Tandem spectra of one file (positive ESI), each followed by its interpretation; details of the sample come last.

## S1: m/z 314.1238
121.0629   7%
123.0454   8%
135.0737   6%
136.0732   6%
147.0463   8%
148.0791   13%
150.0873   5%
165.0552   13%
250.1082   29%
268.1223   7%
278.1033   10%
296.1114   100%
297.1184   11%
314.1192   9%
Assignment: Neutral losses: H2O to 296.1114, CH2O2 + H2O to 250.1082. Formula candidates: C14H20NO7+ (30% of fragment height). The first would be C14H19NO7 as [M+H]+. If C14H20NO7+: fragments: 296.1114 C14H18NO6+, 165.0552 C9H9O3+. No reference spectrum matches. Elutes at 0.5 min.

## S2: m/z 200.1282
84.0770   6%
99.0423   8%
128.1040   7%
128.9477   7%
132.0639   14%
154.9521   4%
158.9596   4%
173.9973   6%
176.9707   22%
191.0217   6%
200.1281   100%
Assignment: Ion formula probably C10H18NO3+. A better scan would help confirm this. Elutes at 0.5 min.

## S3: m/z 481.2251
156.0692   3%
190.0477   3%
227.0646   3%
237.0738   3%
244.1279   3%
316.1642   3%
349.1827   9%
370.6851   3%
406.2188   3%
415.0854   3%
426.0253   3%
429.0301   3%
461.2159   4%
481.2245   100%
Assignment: Neutral losses: C5H8O4 to 349.1827. No confident formula. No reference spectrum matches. Elutes at 2.4 min.

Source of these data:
Species: Homo sapiens
Acquired on: maXis impact HD
Study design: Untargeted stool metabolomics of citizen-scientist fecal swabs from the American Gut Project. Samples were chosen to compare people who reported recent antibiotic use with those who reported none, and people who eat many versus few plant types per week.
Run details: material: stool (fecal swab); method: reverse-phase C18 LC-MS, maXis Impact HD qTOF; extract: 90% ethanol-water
Title: American Gut Phase 1 - Metabolomics
